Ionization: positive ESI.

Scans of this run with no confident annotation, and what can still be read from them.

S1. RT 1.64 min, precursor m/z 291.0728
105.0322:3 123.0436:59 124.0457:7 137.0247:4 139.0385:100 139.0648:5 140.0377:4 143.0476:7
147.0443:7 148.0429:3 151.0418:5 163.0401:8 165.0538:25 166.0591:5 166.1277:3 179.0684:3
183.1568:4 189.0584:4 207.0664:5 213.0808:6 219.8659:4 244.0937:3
Tentative formulas, best first: C12H11N4O5+ (score 0.14, explains 54%). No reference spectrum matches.

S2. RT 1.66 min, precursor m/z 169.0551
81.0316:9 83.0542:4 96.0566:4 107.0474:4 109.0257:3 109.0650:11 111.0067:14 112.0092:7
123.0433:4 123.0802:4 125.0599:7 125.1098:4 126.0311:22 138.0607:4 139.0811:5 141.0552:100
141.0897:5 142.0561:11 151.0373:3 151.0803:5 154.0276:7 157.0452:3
By mass alone: 109.0650 C7H9O+. No confident formula. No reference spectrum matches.

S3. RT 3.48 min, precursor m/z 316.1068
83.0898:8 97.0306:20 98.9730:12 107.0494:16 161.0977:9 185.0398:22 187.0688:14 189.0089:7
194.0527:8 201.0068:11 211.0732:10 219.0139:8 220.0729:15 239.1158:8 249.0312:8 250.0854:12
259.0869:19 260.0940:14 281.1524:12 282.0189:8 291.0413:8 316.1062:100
By mass alone: 107.0494 C7H7O+. No confident formula. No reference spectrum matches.

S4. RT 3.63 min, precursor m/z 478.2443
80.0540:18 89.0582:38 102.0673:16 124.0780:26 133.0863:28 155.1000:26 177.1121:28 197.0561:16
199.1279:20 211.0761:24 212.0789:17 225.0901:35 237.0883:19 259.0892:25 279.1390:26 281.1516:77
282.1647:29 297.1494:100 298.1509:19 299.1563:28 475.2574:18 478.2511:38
Ion formula probably C25H36NO8+. A better scan would help confirm this.

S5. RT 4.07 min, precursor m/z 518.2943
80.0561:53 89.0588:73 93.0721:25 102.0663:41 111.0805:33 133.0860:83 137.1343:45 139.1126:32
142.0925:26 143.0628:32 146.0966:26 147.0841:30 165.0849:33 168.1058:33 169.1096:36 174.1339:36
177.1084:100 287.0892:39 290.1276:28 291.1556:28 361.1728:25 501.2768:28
By mass alone: 174.1339 C6H16N5O+, 146.0966 C10H12N+, 133.0860 C6H13O3+, 111.0805 C7H11O+, 89.0588 C4H9O2+. Often a marker: 133.0860 (polyethylene glycol unit), 89.0588 (polyethylene glycol unit); isomers are possible. No confident formula. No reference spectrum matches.

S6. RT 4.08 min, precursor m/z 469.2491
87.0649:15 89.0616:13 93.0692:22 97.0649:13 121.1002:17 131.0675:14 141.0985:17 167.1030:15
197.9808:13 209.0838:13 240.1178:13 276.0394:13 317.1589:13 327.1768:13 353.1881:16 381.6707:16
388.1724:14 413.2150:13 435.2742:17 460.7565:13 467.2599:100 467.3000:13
By mass alone: 97.0649 C6H9O+, 93.0692 C7H9+. No confident formula. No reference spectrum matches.

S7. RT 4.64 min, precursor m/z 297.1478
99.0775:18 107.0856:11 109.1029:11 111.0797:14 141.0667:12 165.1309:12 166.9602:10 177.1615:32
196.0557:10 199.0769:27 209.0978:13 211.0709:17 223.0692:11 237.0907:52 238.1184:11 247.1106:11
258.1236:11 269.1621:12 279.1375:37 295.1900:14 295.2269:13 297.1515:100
Precursor loses H2O to 279.1375. By mass alone: 107.0856 C8H11+. No confident formula. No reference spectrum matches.

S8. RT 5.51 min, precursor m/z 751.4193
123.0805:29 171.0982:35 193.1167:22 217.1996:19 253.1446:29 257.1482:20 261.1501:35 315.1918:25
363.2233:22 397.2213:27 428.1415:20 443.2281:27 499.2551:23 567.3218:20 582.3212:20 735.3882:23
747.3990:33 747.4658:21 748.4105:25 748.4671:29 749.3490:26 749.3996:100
By mass alone: 123.0805 C8H11O+. No confident formula. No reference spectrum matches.

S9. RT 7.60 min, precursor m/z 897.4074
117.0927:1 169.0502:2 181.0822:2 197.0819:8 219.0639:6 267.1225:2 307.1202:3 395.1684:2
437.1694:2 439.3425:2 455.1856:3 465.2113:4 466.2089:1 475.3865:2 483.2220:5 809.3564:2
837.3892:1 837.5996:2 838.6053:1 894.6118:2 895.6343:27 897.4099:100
Ion formula probably C42H66NaO19+.

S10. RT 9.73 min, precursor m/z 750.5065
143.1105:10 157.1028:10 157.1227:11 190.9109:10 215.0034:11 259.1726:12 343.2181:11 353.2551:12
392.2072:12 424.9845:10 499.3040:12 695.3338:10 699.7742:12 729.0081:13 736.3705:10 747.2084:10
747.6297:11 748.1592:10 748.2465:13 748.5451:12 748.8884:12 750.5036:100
Ion formula probably C42H73NO8P+.
